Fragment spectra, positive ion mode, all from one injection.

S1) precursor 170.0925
(170.0924 999) "C7H12N3O2+ (precursor)"
(152.0707 281)
(148.0276 114)
(146.0300 188)
(130.0171 225)
(129.0198 148)
(128.0194 377)
(126.1028 258) "C6H12N3+ (CO2 lost)"
(124.0871 442) "C6H10N3+ (CH2O2 lost)"
(118.0350 94)
(109.0761 614) "C6H9N2+ (CH3NO2 lost)"
(100.1121 100)
(97.0760 125) "C5H9N2+ (C2H3NO2 lost)"
(96.0682 408)
Assignment: [M+H]+ of C7H11N3O2; best candidate, uncertain: 3-methylhistidine, Cn1cncc1CC(N)C(=O)O. Estimated probability 0.62. Retention time: 0.2 min.
Possible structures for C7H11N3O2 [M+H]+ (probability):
- 62% 3-methylhistidine, Cn1cncc1CC(N)C(=O)O
- 3% 1-Methyl-L-histidine, Cn1cnc(CC(N)C(=O)O)c1
- 35% something else

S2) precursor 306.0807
(306.0808 179) "C10H13N5NaO5+ (precursor)"
(190.0129 134)
(174.0388 999) "C5H5N5NaO+"
(173.1286 136)
(152.0568 580) "C5H6N5O+"
(136.0621 442) "C5H6N5+"
(132.1021 169)
(130.0865 44) "C6H12NO2+"
(127.0504 78) "C5H7N2O2+"
(116.0706 52) "C5H10NO2+"
(97.0284 122) "C5H5O2+"
(86.0965 316)
(84.0809 60) "C5H10N+"
(70.0654 57) "C4H8N+"
Assignment: Ion C10H13N5NaO5+, likely [M+Na]+ of C10H13N5O5; structure open. This ion alone may not settle the call. Estimated probability 0.83. Retention time: 0.4 min.

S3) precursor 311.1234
(311.1234 397) "C14H19N2O6+ (precursor)"
(294.1168 140)
(294.0976 86) "C14H16NO6+ (NH3 lost)"
(293.1130 999) "C14H17N2O5+ (H2O lost)"
(247.1074 237) "C13H15N2O3+ (CH2O2 + H2O lost)"
(231.1133 112) "C13H15N2O2+ (CH4O4 lost)"
(206.0817 153) "C11H12NO3+"
(184.0610 97) "C8H10NO4+"
(182.0814 313) "C9H12NO3+"
(180.0882 437)
(178.0865 444) "C10H12NO2+"
(165.0548 341) "C9H9O3+"
(136.0759 291) "C8H10NO+"
(84.0446 170) "C4H6NO+"
Assignment: Likely Glutamyltyrosine, NC(CCC(=O)NC(Cc1ccc(O)cc1)C(=O)O)C(=O)O or a close isomer (C14H18N2O6, [M+H]+). Class: Carboxylic acids and derivatives. Estimated probability 0.79. Retention time: 0.6 min.
Possible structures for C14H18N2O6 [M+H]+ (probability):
- 29% Glutamyltyrosine, NC(CCC(=O)NC(Cc1ccc(O)cc1)C(=O)O)C(=O)O
- 20% alpha-Glutamyl-Tyrosine, NC(CCC(=O)O)C(=O)NC(Cc1ccc(O)cc1)C(=O)O
- 51% something else

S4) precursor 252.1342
(252.1343 560) "C12H18N3O3+ (precursor)"
(234.1122 76)
(208.0967 77) "C11H14NO3+ (CH4N2 lost)"
(161.0596 62) "C10H9O2+ (C2H9N3O lost)"
(152.0708 154) "C8H10NO2+"
(146.0926 999) "C5H12N3O2+"
(145.0975 67) "C6H13N2O2+"
(137.0460 85)
(123.0441 72) "C7H7O2+"
(107.0492 688) "C7H7O+"
(101.0598 60) "C5H9O2+"
(87.0441 203) "C4H7O2+"
(83.0493 95) "C5H7O+"
(55.0547 108) "C4H7+"
Assignment: Ion C12H18N3O3+, likely [M+H]+ of C12H17N3O3; structure open. Estimated probability 0.82. Retention time: 0.7 min.

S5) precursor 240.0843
(240.0842 999) "C9H15NNaO5+ (precursor)"
(195.1228 61)
(195.1140 34)
(194.0811 40)
(169.0470 120) "C6H10NaO4+ (C3H5NO lost)"
(151.0368 85) "C6H8NaO3+ (C3H7NO2 lost)"
(133.0861 169) "C6H13O3+"
(112.0370 351) "C3H7NNaO2+"
(101.0598 49) "C5H9O2+"
(89.0597 474) "C4H9O2+"
(86.0966 33) "C5H12N+"
(84.9599 34)
(84.0444 35) "C4H6NO+"
(70.0654 50) "C4H8N+"
Assignment: Tentative composition C9H15NNaO5+. Estimated probability 0.57. Retention time: 0.9 min.

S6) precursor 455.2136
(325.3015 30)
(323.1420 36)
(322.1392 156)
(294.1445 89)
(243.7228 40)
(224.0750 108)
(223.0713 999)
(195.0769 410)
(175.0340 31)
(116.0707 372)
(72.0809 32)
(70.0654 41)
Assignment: Candidate ion formulas, none certain: C20H31N4O8+ (83% of fragment height). By mass alone: 116.0707 C5H10NO2+. Retention time: 1.1 min.

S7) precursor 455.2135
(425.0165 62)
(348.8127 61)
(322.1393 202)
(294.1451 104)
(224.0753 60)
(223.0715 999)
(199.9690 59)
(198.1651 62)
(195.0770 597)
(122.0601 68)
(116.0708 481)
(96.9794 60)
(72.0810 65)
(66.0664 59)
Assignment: By mass alone: 122.0601 C7H8NO+, 116.0708 C5H10NO2+, 72.0810 C4H10N+. Retention time: 1.7 min.

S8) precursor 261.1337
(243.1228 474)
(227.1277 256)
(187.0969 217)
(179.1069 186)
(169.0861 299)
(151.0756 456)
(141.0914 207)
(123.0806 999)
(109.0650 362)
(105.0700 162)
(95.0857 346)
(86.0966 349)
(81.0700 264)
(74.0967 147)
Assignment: Precursor loses H2O to 243.1228, C6H12O6 to 81.0700. By mass alone: 169.0861 C9H13O3+, 141.0914 C8H13O2+, 123.0806 C8H11O+, 109.0650 C7H9O+, 95.0857 C7H11+, 86.0966 C5H12N+, 81.0700 C6H9+, 74.0967 C4H12N+. Retention time: 2.4 min.

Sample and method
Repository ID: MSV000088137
